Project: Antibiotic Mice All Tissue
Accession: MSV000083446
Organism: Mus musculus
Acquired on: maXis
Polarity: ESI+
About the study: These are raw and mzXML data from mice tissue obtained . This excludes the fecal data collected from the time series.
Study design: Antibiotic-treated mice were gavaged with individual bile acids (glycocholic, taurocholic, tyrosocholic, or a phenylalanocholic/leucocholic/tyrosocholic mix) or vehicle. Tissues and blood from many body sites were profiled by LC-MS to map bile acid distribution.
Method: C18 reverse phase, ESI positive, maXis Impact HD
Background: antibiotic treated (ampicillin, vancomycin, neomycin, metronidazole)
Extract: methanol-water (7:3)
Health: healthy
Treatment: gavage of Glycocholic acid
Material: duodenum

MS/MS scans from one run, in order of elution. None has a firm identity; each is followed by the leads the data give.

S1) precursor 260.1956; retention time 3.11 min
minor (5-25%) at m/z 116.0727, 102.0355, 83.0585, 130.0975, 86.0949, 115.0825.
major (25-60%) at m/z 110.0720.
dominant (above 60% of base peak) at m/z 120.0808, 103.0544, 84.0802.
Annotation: Candidate ion formulas, none certain: C12H26N3O3+ (score 0.22, explains 55%). Low-mass fragments fit 86.0949 C5H12N+, 84.0802 C5H10N+. Possible markers: 84.0802 (lysine or pipecolate immonium).

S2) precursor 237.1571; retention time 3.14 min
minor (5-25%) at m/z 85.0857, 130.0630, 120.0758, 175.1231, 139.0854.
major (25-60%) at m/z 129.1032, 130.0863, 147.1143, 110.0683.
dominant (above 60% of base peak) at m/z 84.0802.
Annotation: Ion formula probably C13H21N2O2+. The call may need more than this one scan.

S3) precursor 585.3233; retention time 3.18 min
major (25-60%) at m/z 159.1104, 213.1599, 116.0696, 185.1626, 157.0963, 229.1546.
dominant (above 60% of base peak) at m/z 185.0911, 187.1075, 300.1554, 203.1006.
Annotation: Low-mass fragments fit 116.0696 C5H10NO2+.

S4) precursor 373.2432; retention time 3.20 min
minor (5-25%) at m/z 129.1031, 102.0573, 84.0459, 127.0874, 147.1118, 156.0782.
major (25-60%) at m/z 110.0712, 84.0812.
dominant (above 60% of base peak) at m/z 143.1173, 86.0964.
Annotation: Ion formula probably C17H33N4O5+.
Peaks: 84.0812 C5H10N+ | 86.0964 C5H12N+ | 110.0712 C5H8N3+ | 127.0874 C6H11N2O+ | 143.1173 C7H15N2O+ | 147.1118 C6H15N2O2+
Chance of each structure for C17H32N4O5 [M+H]+: CCC(C)C(NC(=O)C(C)NC(=O)C(NC(=O)CN)C(C)CC)C(=O)O (in silico): 0.06 | CCC(C)C(NC(=O)CN)C(=O)NC(CC(C)C)C(=O)NC(C)C(=O)O: 0.04 | none of these: 0.90

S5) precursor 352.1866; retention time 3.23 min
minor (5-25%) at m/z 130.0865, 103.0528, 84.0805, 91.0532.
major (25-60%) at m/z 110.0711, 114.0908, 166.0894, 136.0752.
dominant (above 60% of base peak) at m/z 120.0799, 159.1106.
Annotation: Tentatively Val-Ser-Phe, CC(C)C(N)C(=O)NC(CO)C(=O)NC(Cc1ccccc1)C(=O)O or a related isomer (C17H25N3O5, [M+H]+). This scan alone may not settle the call.
Peaks: 84.0805 C5H10N+ | 91.0532 C7H7+ | 103.0528 C8H7+ | 110.0711 C5H8N3+ | 114.0908 C6H12NO+ | 120.0799 C8H10N+ | 130.0865 C6H12NO2+ | 136.0752 C8H10NO+

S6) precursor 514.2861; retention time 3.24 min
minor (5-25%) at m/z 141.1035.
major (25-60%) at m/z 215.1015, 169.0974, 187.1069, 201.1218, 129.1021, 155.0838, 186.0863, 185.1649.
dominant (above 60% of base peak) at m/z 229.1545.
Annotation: Not annotated.

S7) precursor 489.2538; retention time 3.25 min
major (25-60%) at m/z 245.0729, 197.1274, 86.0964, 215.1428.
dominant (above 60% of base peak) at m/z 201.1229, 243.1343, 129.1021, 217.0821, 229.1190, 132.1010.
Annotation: Low-mass fragments fit 86.0964 C5H12N+. Possible markers: 86.0964 (leucine or isoleucine immonium).

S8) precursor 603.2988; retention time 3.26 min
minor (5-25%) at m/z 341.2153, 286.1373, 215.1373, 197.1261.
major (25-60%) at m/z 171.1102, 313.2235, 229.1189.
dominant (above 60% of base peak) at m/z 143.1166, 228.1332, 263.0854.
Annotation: No annotation.

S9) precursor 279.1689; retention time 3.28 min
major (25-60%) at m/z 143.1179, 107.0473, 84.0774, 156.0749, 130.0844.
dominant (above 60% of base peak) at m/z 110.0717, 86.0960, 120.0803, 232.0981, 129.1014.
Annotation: Ion C15H23N2O3+, likely [M+H]+ of C15H22N2O3; structure open.
Peaks: 86.0960 C5H12N+ (loss of C10H11NO3) | 107.0473 C7H7O+ (loss of C8H16N2O2) | 120.0803 C8H10N+ (loss of C7H13NO3) | 129.1014 C6H13N2O+ (loss of C9H10O2) | 130.0844 C6H12NO2+ (loss of C9H11NO) | 143.1179 C7H15N2O+ (loss of C8H8O2)
Chance of each structure for C15H22N2O3 [M+H]+: H-Leu-Phe-OH, CC(C)CC(N)C(=O)NC(Cc1ccccc1)C(=O)O: 0.09 | H-Ile-Phe, CCC(C)C(N)C(=O)NC(Cc1ccccc1)C(=O)O: 0.03 | none of these: 0.88

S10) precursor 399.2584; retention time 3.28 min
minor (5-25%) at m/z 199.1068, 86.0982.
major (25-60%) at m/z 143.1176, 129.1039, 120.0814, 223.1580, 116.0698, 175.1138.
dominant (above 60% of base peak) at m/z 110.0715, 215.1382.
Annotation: Low-mass fragments fit 120.0814 C8H10N+, 116.0698 C5H10NO2+. Possible markers: 120.0814 (phenylalanine immonium).

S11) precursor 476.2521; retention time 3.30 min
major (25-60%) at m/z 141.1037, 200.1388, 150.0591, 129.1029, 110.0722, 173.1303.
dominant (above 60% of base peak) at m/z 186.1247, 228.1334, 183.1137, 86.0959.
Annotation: Low-mass fragments fit 129.1029 C6H13N2O+, 86.0959 C5H12N+. Possible markers: 86.0959 (leucine or isoleucine immonium).

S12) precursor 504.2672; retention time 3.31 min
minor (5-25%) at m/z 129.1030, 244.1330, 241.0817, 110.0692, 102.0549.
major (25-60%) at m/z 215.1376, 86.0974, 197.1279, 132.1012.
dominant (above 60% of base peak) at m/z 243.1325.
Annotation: Low-mass fragments fit 129.1030 C6H13N2O+, 102.0549 C4H8NO2+.

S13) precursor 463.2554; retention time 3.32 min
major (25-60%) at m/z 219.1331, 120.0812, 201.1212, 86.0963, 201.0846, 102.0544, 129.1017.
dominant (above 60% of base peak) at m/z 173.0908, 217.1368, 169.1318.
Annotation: Low-mass fragments fit 120.0812 C8H10N+, 102.0544 C4H8NO2+, 86.0963 C5H12N+. Possible markers: 120.0812 (phenylalanine immonium), 86.0963 (leucine or isoleucine immonium).

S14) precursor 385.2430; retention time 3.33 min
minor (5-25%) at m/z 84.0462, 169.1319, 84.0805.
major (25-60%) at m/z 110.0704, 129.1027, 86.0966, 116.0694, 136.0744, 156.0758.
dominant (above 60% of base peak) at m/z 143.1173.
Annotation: Ion formula probably C18H33N4O5+.
Peaks: 84.0805 C5H10N+ | 86.0966 C5H12N+ | 110.0704 C5H8N3+ | 116.0694 C5H10NO2+ | 129.1027 C6H13N2O+ | 136.0744 C8H10NO+ | 143.1173 C7H15N2O+ | 156.0758 C6H10N3O2+ | 169.1319 C9H17N2O+

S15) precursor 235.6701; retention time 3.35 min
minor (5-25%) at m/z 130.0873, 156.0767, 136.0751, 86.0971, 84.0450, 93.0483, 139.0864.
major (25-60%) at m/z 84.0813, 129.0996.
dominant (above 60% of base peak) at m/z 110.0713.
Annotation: No annotation.

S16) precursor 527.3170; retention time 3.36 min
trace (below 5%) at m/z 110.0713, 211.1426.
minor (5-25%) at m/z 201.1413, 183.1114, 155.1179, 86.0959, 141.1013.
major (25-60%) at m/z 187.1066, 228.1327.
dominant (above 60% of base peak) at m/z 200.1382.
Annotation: Ion formula probably C24H43N6O7+.
Peaks: 86.0959 C5H12N+ | 110.0713 C5H8N3+ | 141.1013 C7H13N2O+ | 155.1179 C8H15N2O+ | 183.1114 C9H15N2O2+ | 187.1066 C8H15N2O3+ | 200.1382 C9H18N3O2+ | 228.1327 C10H18N3O3+

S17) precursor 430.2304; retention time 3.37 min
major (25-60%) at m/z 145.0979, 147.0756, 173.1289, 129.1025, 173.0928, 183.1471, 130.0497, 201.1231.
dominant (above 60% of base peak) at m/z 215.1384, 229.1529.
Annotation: Low-mass fragments fit 130.0497 C5H8NO3+, 129.1025 C6H13N2O+.

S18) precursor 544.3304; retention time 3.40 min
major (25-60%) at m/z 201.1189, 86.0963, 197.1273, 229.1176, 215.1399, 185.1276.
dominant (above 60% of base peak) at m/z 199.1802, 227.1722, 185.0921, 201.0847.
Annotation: Ion formula probably C25H46N5O8+.
Peaks: 86.0963 C5H12N+ | 185.0921 C8H13N2O3+ | 185.1276 C9H17N2O2+ | 197.1273 C10H17N2O2+ | 199.1802 C11H23N2O+ | 229.1176 C10H17N2O4+

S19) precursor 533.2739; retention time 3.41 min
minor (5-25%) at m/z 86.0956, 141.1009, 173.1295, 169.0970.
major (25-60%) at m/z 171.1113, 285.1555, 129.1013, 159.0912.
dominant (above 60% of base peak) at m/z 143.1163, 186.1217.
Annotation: Ion formula probably C22H41N6O7S+.
Peaks: 86.0956 C5H12N+ | 129.1013 C6H13N2O+ | 141.1009 C7H13N2O+ | 143.1163 C7H15N2O+ | 159.0912 C10H11N2+ | 169.0970 C8H13N2O2+ | 171.1113 C8H15N2O2+

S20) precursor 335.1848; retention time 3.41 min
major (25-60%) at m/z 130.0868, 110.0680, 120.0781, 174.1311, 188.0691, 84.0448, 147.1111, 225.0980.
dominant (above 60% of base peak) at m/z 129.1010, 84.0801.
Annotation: Low-mass fragments fit 147.1111 C6H15N2O2+, 130.0868 C6H12NO2+, 84.0801 C5H10N+, 84.0448 C4H6NO+. Possible markers: 84.0801 (lysine or pipecolate immonium), 84.0448 (glutamate or glutamine fragment).

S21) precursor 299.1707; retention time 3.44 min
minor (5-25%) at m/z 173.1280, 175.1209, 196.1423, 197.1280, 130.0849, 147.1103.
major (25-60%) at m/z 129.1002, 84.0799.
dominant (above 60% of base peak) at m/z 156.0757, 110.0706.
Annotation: Low-mass fragments fit 84.0799 C5H10N+. Possible markers: 84.0799 (lysine or pipecolate immonium).

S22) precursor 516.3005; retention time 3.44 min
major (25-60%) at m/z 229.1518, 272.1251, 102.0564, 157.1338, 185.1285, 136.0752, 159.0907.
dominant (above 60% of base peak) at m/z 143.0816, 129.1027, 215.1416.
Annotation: Ion C23H42N5O8+, likely [M+H]+ of C23H41N5O8; structure open. This scan alone may not settle the call.
Peaks: 129.1027 C6H13N2O+ | 136.0752 C8H10NO+ | 143.0816 C6H11N2O2+ | 157.1338 C8H17N2O+ | 159.0907 C10H11N2+ | 185.1285 C9H17N2O2+ | 215.1416 C15H19O+

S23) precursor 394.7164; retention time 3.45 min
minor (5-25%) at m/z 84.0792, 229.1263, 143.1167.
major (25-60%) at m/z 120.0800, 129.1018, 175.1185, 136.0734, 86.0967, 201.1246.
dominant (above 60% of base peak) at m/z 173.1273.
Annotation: Low-mass fragments fit 120.0800 C8H10N+, 86.0967 C5H12N+, 84.0792 C5H10N+. Possible markers: 120.0800 (phenylalanine immonium), 86.0967 (leucine or isoleucine immonium), 84.0792 (lysine or pipecolate immonium).

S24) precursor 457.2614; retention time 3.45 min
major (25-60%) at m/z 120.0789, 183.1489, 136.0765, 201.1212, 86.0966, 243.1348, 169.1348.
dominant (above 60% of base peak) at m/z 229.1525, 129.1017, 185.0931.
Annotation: Ion formula probably C21H37N4O7+. The call may need more than this one scan.
Peaks: 86.0966 C5H12N+ | 120.0789 C8H10N+ | 129.1017 C6H13N2O+ | 183.1489 C10H19N2O+ | 201.1212 C9H17N2O3+ | 229.1525 C11H21N2O3+

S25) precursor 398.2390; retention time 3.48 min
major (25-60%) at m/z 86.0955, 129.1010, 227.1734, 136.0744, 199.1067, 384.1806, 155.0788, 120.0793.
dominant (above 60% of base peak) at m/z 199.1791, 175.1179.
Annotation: Low-mass fragments fit 86.0955 C5H12N+. Possible markers: 86.0955 (leucine or isoleucine immonium).

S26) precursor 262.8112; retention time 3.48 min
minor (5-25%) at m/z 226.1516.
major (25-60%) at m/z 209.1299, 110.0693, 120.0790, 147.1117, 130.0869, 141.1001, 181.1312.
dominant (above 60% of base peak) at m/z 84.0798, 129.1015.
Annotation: Unassigned.

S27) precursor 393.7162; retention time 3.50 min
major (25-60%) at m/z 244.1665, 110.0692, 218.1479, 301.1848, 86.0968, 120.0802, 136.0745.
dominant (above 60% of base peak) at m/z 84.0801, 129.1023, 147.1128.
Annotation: Low-mass fragments fit 120.0802 C8H10N+, 86.0968 C5H12N+, 84.0801 C5H10N+. Possible markers: 120.0802 (phenylalanine immonium), 86.0968 (leucine or isoleucine immonium), 84.0801 (lysine or pipecolate immonium).

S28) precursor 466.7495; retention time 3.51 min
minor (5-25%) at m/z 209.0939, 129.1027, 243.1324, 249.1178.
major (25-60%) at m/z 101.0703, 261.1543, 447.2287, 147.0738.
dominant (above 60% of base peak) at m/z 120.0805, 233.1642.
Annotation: Low-mass fragments fit 129.1027 C6H13N2O+, 120.0805 C8H10N+, 101.0703 C4H9N2O+. Possible markers: 120.0805 (phenylalanine immonium).

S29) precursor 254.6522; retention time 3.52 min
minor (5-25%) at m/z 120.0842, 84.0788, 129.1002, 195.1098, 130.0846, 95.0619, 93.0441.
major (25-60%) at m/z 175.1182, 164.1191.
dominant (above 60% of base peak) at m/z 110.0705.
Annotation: No confident match or formula.

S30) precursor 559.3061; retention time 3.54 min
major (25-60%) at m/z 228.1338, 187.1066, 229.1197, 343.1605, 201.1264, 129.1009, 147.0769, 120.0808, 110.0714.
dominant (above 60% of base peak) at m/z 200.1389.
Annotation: Ion formula probably C24H43N6O9+. This scan alone may not settle the call.
Peaks: 110.0714 C5H8N3+ | 120.0808 C8H10N+ | 129.1009 C6H13N2O+ | 147.0769 C5H11N2O3+ | 187.1066 C8H15N2O3+ | 200.1389 C9H18N3O2+ | 201.1264 C14H17O+ | 228.1338 C10H18N3O3+ | 343.1605 C14H23N4O6+

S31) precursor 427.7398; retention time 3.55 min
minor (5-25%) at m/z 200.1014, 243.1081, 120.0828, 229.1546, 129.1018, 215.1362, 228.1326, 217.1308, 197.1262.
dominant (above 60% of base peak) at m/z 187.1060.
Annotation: No annotation.

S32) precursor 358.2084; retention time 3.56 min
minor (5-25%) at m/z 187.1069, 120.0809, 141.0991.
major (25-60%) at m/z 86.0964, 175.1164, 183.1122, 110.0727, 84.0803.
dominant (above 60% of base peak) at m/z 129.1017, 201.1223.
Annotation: Low-mass fragments fit 120.0809 C8H10N+, 86.0964 C5H12N+, 84.0803 C5H10N+. Possible markers: 120.0809 (phenylalanine immonium), 86.0964 (leucine or isoleucine immonium), 84.0803 (lysine or pipecolate immonium).

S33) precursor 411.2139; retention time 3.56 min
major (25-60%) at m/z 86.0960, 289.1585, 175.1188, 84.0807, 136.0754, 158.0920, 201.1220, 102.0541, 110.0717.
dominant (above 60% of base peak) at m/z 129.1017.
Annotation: Low-mass fragments fit 102.0541 C4H8NO2+, 86.0960 C5H12N+, 84.0807 C5H10N+. Possible markers: 86.0960 (leucine or isoleucine immonium), 84.0807 (lysine or pipecolate immonium).

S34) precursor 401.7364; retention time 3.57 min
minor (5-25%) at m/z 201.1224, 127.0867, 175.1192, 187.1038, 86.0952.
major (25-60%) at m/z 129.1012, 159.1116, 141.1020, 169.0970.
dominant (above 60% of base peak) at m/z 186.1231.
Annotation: Low-mass fragments fit 127.0867 C6H11N2O+, 86.0952 C5H12N+. Possible markers: 86.0952 (leucine or isoleucine immonium).
